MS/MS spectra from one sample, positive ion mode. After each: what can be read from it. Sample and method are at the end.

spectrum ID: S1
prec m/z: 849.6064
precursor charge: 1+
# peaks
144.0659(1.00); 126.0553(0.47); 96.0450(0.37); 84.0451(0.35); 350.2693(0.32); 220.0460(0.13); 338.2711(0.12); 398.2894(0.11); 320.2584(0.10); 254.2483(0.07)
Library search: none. Formula: undetermined. Low-mass fragments fit 144.0659 C6H10NO3+, 126.0553 C6H8NO2+, 96.0450 C5H6NO+, 84.0451 C4H6NO+. RT 770 s.

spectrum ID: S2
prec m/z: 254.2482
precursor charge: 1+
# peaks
69.0706(1.00) C5H9+; 83.0862(0.92) C6H11+; 57.0707(0.65) C4H9+; 97.1019(0.64) C7H13+; 254.2482(0.51) C16H32NO+ (precursor); 219.2114(0.37) C16H27+ (loss of H2O + NH3); 81.0706(0.36) C6H9+; 237.2228(0.33) C16H29O+ (loss of NH3); 95.0862(0.32) C7H11+; 55.0550(0.32) C4H7+
Ion C16H32NO+, likely [M+H]+ of C16H31NO; structure open. Likely class: Fatty Acyls. Estimated probability 0.75. RT 730 s.

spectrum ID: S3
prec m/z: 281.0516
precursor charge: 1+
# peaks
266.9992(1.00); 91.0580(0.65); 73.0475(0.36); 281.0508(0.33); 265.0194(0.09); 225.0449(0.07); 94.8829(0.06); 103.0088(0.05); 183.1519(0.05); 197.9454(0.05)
Reads as siloxane background ion. Estimated probability 0.95. RT 656 s.

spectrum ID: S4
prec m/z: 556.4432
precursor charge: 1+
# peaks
89.0603(1.00) C4H9O2+; 133.0862(0.35) C6H13O3+; 71.0863(0.28) C5H11+; 57.0707(0.27) C4H9+; 85.1016(0.17) C6H13+; 177.1121(0.13) C8H17O4+; 220.1040(0.13); 220.1288(0.12); 73.0655(0.09) C4H9O+; 424.4824(0.07)
[M+NH4]+ of C28H58O9; a weak lead is Octaethylene glycol monododecyl ether, CCCCCCCCCCCCOCCOCCOCCOCCOCCOCCOCCOCCO or something close to it. Likely class: Organooxygen compounds. Estimated probability 0.56. RT 725 s.
Structure candidates for C28H58O9 [M+NH4]+, most likely first: 56% Octaethylene glycol monododecyl ether, CCCCCCCCCCCCOCCOCCOCCOCCOCCOCCOCCOCCO; 44% none of these

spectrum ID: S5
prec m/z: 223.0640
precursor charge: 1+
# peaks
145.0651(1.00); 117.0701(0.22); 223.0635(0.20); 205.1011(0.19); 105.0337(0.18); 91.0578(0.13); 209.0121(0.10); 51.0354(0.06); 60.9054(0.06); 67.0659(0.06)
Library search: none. Formula: undetermined. Low-mass fragments fit 145.0651 C10H9O+, 117.0701 C9H9+. RT 677 s.

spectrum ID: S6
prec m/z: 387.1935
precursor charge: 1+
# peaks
175.0157(1.00); 331.1308(0.75) C17H19N2O5+ (loss of C4H8); 83.0498(0.26) C5H7O+; 57.0707(0.18) C4H9+; 275.0682(0.18) C13H11N2O5+; 71.0499(0.17) C4H7O+; 231.0783(0.13) C12H11N2O3+; 101.0603(0.11) C5H9O2+; 227.0471(0.06); 55.0551(0.03)
Ion formula probably C21H27N2O5+. Estimated probability 0.75. RT 648 s.

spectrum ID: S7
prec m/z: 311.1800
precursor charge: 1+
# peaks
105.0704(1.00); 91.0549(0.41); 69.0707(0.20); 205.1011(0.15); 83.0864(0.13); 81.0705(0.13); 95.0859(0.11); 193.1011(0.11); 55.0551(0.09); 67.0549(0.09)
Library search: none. Formula candidates: C24H23+ (66% of fragment height). If C24H23+: fragments: 205.1011 C16H13+, 193.1011 C15H13+, 105.0704 C8H9+, 95.0859 C7H11+, 91.0549 C7H7+, 83.0864 C6H11+, 81.0705 C6H9+, 69.0707 C5H9+, 67.0549 C5H7+, 55.0551 C4H7+. RT 718 s.

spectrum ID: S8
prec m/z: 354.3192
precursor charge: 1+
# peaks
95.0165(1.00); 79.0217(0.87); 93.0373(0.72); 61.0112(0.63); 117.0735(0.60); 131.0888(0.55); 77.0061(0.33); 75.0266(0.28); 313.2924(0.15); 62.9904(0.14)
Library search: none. Formula: undetermined. RT 778 s.

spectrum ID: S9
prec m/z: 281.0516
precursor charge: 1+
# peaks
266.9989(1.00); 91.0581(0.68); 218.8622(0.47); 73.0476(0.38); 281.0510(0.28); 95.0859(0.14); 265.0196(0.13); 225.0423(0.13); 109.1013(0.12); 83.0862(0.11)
Reads as siloxane background ion. Estimated probability 0.95. RT 683 s.

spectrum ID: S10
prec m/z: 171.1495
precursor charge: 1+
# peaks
89.0716(1.00) C3H9N2O+ (loss of C6H10); 72.0451(0.95) C3H6NO+ (loss of C6H13N); 171.1501(0.78) C9H19N2O+ (precursor); 83.0862(0.27) C6H11+ (loss of C3H8N2O); 55.0551(0.14) C4H7+; 57.0708(0.06) C4H9+; 73.0293(0.06); 69.0705(0.04)
Ion C9H19N2O+, likely [M+H]+ of C9H18N2O; structure open. Estimated probability 0.90. RT 755 s.
Structure candidates for C9H18N2O [M+H]+, most likely first: 28% 3-Cyclohexyl-1,1-dimethylurea, CN(C)C(=O)NC1CCCCC1; 72% none of these

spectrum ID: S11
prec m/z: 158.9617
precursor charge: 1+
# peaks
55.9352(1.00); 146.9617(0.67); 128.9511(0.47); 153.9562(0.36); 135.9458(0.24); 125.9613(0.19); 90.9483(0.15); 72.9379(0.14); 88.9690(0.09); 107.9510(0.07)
Reads as inorganic or metal-containing ion. Estimated probability 0.80. RT 577 s.

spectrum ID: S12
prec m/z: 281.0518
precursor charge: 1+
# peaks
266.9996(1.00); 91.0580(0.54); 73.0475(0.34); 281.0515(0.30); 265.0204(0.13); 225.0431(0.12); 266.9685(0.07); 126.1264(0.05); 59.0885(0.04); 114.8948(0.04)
Reads as siloxane background ion. Estimated probability 0.95. RT 602 s.

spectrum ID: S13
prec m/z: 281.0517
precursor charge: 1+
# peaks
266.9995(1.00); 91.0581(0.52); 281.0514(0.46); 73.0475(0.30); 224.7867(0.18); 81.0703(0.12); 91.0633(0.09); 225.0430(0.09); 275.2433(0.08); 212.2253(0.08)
Reads as siloxane background ion. Estimated probability 0.95. RT 747 s.

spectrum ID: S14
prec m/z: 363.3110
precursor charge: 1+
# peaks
89.0604(1.00); 57.0707(0.42) C4H9+; 71.0862(0.35) C5H11+; 133.0862(0.23); 85.1018(0.19) C6H13+; 75.8829(0.06); 77.1080(0.06); 341.1580(0.06); 290.1405(0.06); 65.9164(0.05)
[M+H]+ of C20H42O5; a weak lead is 3,6,9,12-Tetraoxatetracosan-1-ol, CCCCCCCCCCCCOCCOCCOCCOCCO or something close to it. Likely class: Organooxygen compounds. Estimated probability 0.66. RT 731 s.
Structure candidates for C20H42O5 [M+H]+, most likely first: 66% 3,6,9,12-Tetraoxatetracosan-1-ol, CCCCCCCCCCCCOCCOCCOCCOCCO; 34% none of these

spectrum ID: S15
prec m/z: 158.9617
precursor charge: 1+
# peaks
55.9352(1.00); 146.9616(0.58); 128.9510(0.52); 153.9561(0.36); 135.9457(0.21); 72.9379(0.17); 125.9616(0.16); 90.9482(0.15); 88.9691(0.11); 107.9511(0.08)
Reads as inorganic or metal-containing ion. Estimated probability 0.80. RT 625 s.

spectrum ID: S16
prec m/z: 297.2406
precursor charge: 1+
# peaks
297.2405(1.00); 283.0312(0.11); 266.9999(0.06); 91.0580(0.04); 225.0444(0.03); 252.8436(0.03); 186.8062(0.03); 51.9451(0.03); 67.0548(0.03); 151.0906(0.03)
The ion is C16H34NaO3+. This ion alone may not settle the call. RT 732 s.

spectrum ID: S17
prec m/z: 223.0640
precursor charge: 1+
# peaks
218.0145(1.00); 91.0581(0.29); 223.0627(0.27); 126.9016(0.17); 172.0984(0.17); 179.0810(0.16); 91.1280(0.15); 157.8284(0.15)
Reads as metal adduct ion. A better scan would help confirm this. Estimated probability 0.82. RT 781 s.

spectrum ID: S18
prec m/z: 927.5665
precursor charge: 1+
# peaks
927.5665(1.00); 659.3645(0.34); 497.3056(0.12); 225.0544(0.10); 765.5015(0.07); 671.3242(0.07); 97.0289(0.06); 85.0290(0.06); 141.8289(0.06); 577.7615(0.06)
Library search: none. Formula: undetermined. Low-mass fragments fit 97.0289 C5H5O2+, 85.0290 C4H5O2+. RT 780 s.

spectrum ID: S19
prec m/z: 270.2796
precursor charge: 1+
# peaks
270.2796(1.00) C17H36NO+ (precursor); 88.0763(0.16) C4H10NO+; 102.0919(0.10) C5H12NO+; 219.8215(0.10); 57.0705(0.10) C4H9+; 71.0860(0.04) C5H11+; 74.0609(0.04) C3H8NO+; 116.1077(0.03) C6H14NO+; 138.1755(0.02); 141.0012(0.02)
[M+H]+ of C17H35NO; a weak lead is Heptadecanamide, CCCCCCCCCCCCCCCCC(N)=O or something close to it. Likely class: Fatty Acyls. Estimated probability 0.56. RT 765 s.
Structure candidates for C17H35NO [M+H]+, most likely first: 56% Heptadecanamide, CCCCCCCCCCCCCCCCC(N)=O; 44% none of these

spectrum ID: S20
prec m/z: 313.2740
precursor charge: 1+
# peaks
57.0707(1.00) C4H9+; 71.0863(0.76) C5H11+; 313.2740(0.60) C19H37O3+ (precursor); 85.1018(0.44) C6H13+; 95.0861(0.35) C7H11+; 57.0343(0.33) C3H5O+; 81.0706(0.23) C6H9+; 83.0862(0.23) C6H11+; 69.0706(0.16) C5H9+; 109.1017(0.16) C8H13+
Probably MG 16:0, C19H38O4, as [M+H-H2O]+. Estimated probability 0.84. RT 707 s.

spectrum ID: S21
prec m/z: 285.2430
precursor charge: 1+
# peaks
57.0706(1.00) C4H9+; 71.0862(0.86) C5H11+; 285.2429(0.65) C17H33O3+ (precursor); 85.1020(0.44) C6H13+; 57.0342(0.41) C3H5O+; 95.0863(0.33) C7H11+; 218.1167(0.28); 69.0704(0.22) C5H9+; 81.0703(0.20) C6H9+; 218.0896(0.18)
Ion C17H33O3+, likely [M+H-H2O]+ of C17H34O4; structure open. Likely class: Glycerolipids. Estimated probability 0.84. RT 639 s.

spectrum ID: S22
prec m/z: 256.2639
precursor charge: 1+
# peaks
256.2639(1.00) C16H34NO+ (precursor); 88.0764(0.19) C4H10NO+; 57.0707(0.11) C4H9+; 102.0919(0.11) C5H12NO+; 71.0863(0.05) C5H11+; 74.0608(0.05) C3H8NO+; 116.1074(0.03) C6H14NO+; 69.0706(0.03) C5H9+; 83.0862(0.02) C6H11+; 85.1019(0.02) C6H13+
[M+H]+ of C16H33NO; probably Palmitamide, CCCCCCCCCCCCCCCC(N)=O or a near isomer. Likely class: Fatty Acyls. Estimated probability 0.88. RT 746 s.
Structure candidates for C16H33NO [M+H]+, most likely first: 88% Palmitamide, CCCCCCCCCCCCCCCC(N)=O; 12% none of these

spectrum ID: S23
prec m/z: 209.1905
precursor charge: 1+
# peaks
69.0707(1.00) C5H9+; 191.1796(0.51) C14H23+ (loss of H2O); 209.1902(0.49) C14H25O+ (precursor); 83.0863(0.47) C6H11+; 95.0861(0.46) C7H11+; 135.1173(0.44) C10H15+ (loss of C4H10O); 121.1019(0.41) C9H13+ (loss of C5H12O); 81.0706(0.40) C6H9+; 109.1018(0.33) C8H13+; 97.1017(0.28) C7H13+
Ion C14H25O+, likely [M+H-H2O]+ of C14H26O2; structure open. Likely class: Fatty Acyls. Estimated probability 0.89. RT 722 s.

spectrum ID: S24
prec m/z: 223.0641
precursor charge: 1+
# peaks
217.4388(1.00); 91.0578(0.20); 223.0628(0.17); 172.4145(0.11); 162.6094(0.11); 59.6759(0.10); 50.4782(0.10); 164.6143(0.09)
Reads as metal adduct ion. A better scan would help confirm this. Estimated probability 0.82. RT 769 s.

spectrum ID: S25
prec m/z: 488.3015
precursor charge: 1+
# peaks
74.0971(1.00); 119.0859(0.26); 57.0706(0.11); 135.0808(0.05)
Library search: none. Formula candidates: C28H42NO6+ (85% of fragment height). If C28H42NO6+: fragment formulas: 135.0808 C9H11O+, 119.0859 C9H11+, 74.0971 C4H12N+, 57.0706 C4H9+. RT 657 s.

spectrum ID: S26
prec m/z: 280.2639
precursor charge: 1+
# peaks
95.0861(1.00) C7H11+; 81.0705(0.96) C6H9+; 69.0706(0.94) C5H9+; 83.0862(0.84) C6H11+; 109.1017(0.72) C8H13+; 263.2373(0.65) C18H31O+ (loss of NH3); 97.1017(0.57) C7H13+; 67.0550(0.52) C5H7+; 245.2267(0.44) C18H29+ (loss of H2O + NH3); 55.0550(0.40) C4H7+
The ion is C18H34NO+. Estimated probability 1.00. RT 737 s.

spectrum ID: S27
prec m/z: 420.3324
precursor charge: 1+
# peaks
171.1382(1.00) C10H19O2+; 57.0707(0.27) C4H9+; 74.0971(0.13); 71.0862(0.07) C5H11+; 149.0230(0.05); 73.0292(0.04) C3H5O2+; 224.8100(0.03)
Tentatively Triethylene glycol bis(2-ethylhexanoate), CCCCC(CC)C(=O)OCCOCCOCCOC(=O)C(CC)CCCC (C22H42O6, [M+NH4]+). Estimated probability 0.61. RT 753 s.
Structure candidates for C22H42O6 [M+NH4]+, most likely first: 61% Triethylene glycol bis(2-ethylhexanoate), CCCCC(CC)C(=O)OCCOCCOCCOC(=O)C(CC)CCCC; 39% none of these

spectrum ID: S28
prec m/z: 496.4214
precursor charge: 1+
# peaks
89.0603(1.00); 133.0860(0.37); 222.9455(0.13); 177.1133(0.10); 283.1764(0.08) C12H27O7+; 341.3884(0.08); 332.1648(0.07); 321.8976(0.07)
Ion C26H58NO7+, likely [M+NH4]+ of C26H54O7; structure open. Estimated probability 0.88. RT 753 s.
Structure candidates for C26H54O7 [M+NH4]+, most likely first: 30% 3,6,9,12,15,18-Hexaoxadotriacontan-1-ol, CCCCCCCCCCCCCCOCCOCCOCCOCCOCCOCCO; 7% CCCCCCCCCCCCC(C)OCCOCCOCCOCCOCCOCCO (in silico); 63% none of these

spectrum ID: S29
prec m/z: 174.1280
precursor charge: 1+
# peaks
174.1280(1.00) C12H16N+ (precursor); 132.0812(0.24) C9H10N+ (loss of C3H6); 146.0964(0.13) C10H12N+ (loss of C2H4); 118.0655(0.10) C8H8N+ (loss of C4H8); 159.1041(0.09) C11H13N+•; 145.0888(0.06) C10H11N+•; 144.0809(0.04) C10H10N+ (loss of C2H6); 131.0717(0.04)
Likely 2,2,4-Trimethyl-1,2-dihydroquinoline, CC1=CC(C)(C)Nc2ccccc21 (C12H15N, [M+H]+). Estimated probability 0.86. RT 702 s.
Structure candidates for C12H15N [M+H]+, most likely first: 86% 2,2,4-Trimethyl-1,2-dihydroquinoline, CC1=CC(C)(C)Nc2ccccc21; 14% none of these

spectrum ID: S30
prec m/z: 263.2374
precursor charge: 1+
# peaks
95.0862(1.00) C7H11+; 81.0706(0.93) C6H9+; 67.0550(0.72) C5H7+; 109.1017(0.60) C8H13+; 263.2371(0.49) C18H31O+ (precursor); 123.1173(0.28) C9H15+; 245.2271(0.19) C18H29+ (loss of H2O); 93.0705(0.17) C7H9+; 121.1016(0.16) C9H13+; 107.0862(0.15) C8H11+
The ion is C18H31O+. Likely class: Fatty Acyls. Estimated probability 1.00. RT 739 s.

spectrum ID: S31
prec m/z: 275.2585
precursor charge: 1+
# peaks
89.0603(1.00); 57.0707(0.96) C4H9+; 71.0863(0.68) C5H11+; 107.0707(0.40) C4H11O3+; 85.1019(0.31) C6H13+; 175.8385(0.04)
[M+H]+ of C16H34O3; probably 2-(2-dodecoxyethoxy)ethanol, CCCCCCCCCCCCOCCOCCO or a near isomer. Likely class: Organooxygen compounds. Estimated probability 0.77. RT 733 s.
Structure candidates for C16H34O3 [M+H]+, most likely first: 77% 2-(2-dodecoxyethoxy)ethanol, CCCCCCCCCCCCOCCOCCO; 23% none of these

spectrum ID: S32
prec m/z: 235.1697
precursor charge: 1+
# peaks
235.1697(1.00) C15H23O2+ (precursor); 57.0707(0.44) C4H9+ (piece *C(C)(C)C); 179.1071(0.40) C11H15O2+ (piece *c1cc(C=O)cc(C(C)(C)C)c1O); 109.1022(0.03) C8H13+; 165.1494(0.03); 53.0289(0.02); 72.0137(0.02)
Likely 3,5-Ditert-butyl-4-hydroxybenzaldehyde, CC(C)(C)c1cc(C=O)cc(C(C)(C)C)c1O (C15H22O2, [M+H]+). Estimated probability 0.78. RT 700 s.
Structure candidates for C15H22O2 [M+H]+, most likely first: 78% 3,5-Ditert-butyl-4-hydroxybenzaldehyde, CC(C)(C)c1cc(C=O)cc(C(C)(C)C)c1O; 9% 3,5-Di-tert-butylsalicylaldehyde, CC(C)(C)c1cc(C=O)c(O)c(C(C)(C)C)c1; 13% none of these

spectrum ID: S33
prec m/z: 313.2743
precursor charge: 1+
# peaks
57.0707(1.00) C4H9+; 71.0863(0.74) C5H11+; 313.2740(0.55) C19H37O3+ (precursor); 85.1018(0.42) C6H13+; 57.0343(0.33) C3H5O+; 95.0861(0.32) C7H11+; 81.0706(0.24) C6H9+; 83.0862(0.21) C6H11+; 69.0706(0.19) C5H9+; 109.1017(0.16) C8H13+
Probably MG 16:0, C19H38O4, as [M+H-H2O]+. Estimated probability 0.84. RT 673 s.

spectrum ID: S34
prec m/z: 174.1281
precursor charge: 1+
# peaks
174.1280(1.00) C12H16N+ (precursor); 132.0810(0.24) C9H10N+ (loss of C3H6); 118.0654(0.13) C8H8N+ (loss of C4H8); 159.1046(0.08) C11H13N+•; 146.0964(0.06) C10H12N+ (loss of C2H4); 145.0888(0.05) C10H11N+•; 158.0974(0.05) C11H12N+ (loss of CH4); 144.0808(0.03) C10H10N+ (loss of C2H6); 169.0344(0.03); 57.0707(0.03) C4H9+
Likely 2,2,4-Trimethyl-1,2-dihydroquinoline, CC1=CC(C)(C)Nc2ccccc21 (C12H15N, [M+H]+). Estimated probability 0.85. RT 723 s.
Structure candidates for C12H15N [M+H]+, most likely first: 85% 2,2,4-Trimethyl-1,2-dihydroquinoline, CC1=CC(C)(C)Nc2ccccc21; 15% none of these

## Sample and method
Species: Synechococcus elongatus
MS platform: Q Exactive HF
Genotype: wild type
Extract: 80% methanol
Treatment: CutA protein flow injection
Title: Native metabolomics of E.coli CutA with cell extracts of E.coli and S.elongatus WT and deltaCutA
Tags: CutA, native metabolomics
